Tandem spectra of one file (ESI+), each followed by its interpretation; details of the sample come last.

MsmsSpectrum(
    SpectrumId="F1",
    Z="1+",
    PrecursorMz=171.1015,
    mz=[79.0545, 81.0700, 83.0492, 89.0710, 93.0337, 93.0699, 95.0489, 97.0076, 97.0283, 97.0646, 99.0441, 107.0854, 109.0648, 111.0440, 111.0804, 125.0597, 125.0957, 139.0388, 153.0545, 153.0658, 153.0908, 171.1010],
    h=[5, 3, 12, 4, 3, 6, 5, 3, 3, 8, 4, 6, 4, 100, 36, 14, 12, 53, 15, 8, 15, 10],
    label=["C6H7+ (loss of C3H8O3)", "", "C5H7O+ (loss of C4H8O2)", "", "", "C7H9+ (loss of C2H6O3)", "C6H7O+ (loss of C3H8O2)", "", "", "C6H9O+ (loss of C3H6O2)", "", "C8H11+ (loss of CH2O2 + H2O)", "C7H9O+ (loss of C2H6O2)", "C6H7O2+ (loss of C3H8O)", "C7H11O+ (loss of C2H4O2)", "C7H9O2+ (loss of C2H6O)", "", "", "", "", "C9H13O2+ (loss of H2O)", "precursor"]
)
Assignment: C9H15O3+; most likely C9H14O3 as [M+H]+. No structure assigned. RT = 0.7 min

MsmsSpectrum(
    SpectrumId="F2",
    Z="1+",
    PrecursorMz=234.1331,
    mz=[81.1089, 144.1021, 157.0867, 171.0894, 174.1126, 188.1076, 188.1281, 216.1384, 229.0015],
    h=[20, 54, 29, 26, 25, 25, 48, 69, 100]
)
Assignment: Tentative composition C10H20NO5+. RT = 0.7 min

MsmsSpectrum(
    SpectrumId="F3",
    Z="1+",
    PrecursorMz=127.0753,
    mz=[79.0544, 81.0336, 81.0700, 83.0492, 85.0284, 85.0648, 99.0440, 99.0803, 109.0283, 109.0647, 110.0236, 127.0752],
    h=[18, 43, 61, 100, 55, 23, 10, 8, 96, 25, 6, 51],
    label=["C6H7+ (loss of CH4O2)", "C5H5O+ (loss of C2H6O)", "C6H9+ (loss of CH2O2)", "C5H7O+ (loss of C2H4O)", "C4H5O2+ (loss of C3H6)", "C5H9O+ (loss of C2H2O)", "C5H7O2+ (loss of C2H4)", "C6H11O+ (loss of CO)", "", "C7H9O+ (loss of H2O)", "", "precursor"]
)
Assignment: C7H11O2+; most likely C7H10O2 as [M+H]+. No structure assigned. RT = 0.6 min.
Structure candidates for C7H10O2 [M+H]+, most likely first: 2-oxohept-3-enal, CCCC=CC(=O)C=O: 0.09; 5-propylfuran-3-one, CCCC1=CC(=O)CO1: 0.06; 2-propylbut-2-enedial, CCCC(C=O)=CC=O: 0.04; 4-oxohept-2-enal, CCCC(=O)C=CC=O: 0.04; other: 0.77

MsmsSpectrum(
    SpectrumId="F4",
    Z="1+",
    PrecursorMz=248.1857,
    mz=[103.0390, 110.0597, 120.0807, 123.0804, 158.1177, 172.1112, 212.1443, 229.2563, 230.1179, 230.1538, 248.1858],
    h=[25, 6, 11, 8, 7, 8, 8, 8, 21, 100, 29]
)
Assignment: Tentative composition C12H26NO4+. This scan alone may not settle the call. RT = 0.7 min

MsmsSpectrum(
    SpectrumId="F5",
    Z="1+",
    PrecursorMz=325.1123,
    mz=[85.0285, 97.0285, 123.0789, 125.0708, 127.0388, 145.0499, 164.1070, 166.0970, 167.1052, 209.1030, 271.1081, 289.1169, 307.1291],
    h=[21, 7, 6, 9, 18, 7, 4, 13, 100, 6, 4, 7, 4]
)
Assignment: Tentative composition C12H21O10+. RT = 0.5 min

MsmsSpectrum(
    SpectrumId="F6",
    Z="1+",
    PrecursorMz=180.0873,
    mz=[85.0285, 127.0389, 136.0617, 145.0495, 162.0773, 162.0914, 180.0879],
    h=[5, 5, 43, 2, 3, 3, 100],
    label=["", "", "C5H6N5+ (loss of C2H4O)", "", "C7H8N5+ (loss of H2O)", "", "precursor"]
)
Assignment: Tentative composition C7H10N5O+. RT = 0.4 min.
Structure candidates for C7H9N5O [M+H]+, most likely first: 2-(6-aminopurin-9-yl)ethanol, Nc1ncnc2c1ncn2CCO: 0.29; 2-(6-imino-7H-purin-1-yl)ethanol, N=c1c2[nH]cnc2ncn1CCO: 0.11; other: 0.60

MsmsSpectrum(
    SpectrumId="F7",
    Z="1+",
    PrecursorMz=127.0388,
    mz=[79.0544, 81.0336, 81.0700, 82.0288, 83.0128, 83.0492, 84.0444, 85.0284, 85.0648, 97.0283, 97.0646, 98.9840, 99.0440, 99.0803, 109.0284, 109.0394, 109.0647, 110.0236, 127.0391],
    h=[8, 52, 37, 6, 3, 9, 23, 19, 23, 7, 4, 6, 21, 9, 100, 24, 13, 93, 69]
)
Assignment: Tentative composition C6H7O3+. RT = 0.5 min

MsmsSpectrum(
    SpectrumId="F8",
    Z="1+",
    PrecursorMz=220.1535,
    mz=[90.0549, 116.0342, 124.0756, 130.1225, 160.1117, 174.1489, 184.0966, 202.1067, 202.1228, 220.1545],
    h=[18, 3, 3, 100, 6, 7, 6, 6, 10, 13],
    label=["C3H8NO2+ (loss of C7H14O2)", "", "", "C7H16NO+ (loss of C3H6O3)", "", "C9H20NO2+ (loss of CH2O2)", "", "", "", "precursor"]
)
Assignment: C10H22NO4+; most likely C10H21NO4 as [M+H]+. No structure assigned. Likely class: Carboxylic acids and derivatives. RT = 0.6 min.
Structure candidates for C10H21NO4 [M+H]+, most likely first: CC(C)CC(C(=O)O)N(CCO)CCO (in silico): 0.13; CCC(C)C(C(=O)O)N(CCO)CCO (in silico): 0.04; other: 0.83

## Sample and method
Organism listed for the study: Homo sapiens
Mass spectrometer: Q Exactive
Study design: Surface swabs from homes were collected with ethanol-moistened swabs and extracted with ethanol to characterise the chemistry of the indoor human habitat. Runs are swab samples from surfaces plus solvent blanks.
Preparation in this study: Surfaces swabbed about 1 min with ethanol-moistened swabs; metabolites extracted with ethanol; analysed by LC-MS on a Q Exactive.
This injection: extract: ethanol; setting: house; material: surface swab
Data set: Homechem LCMS data
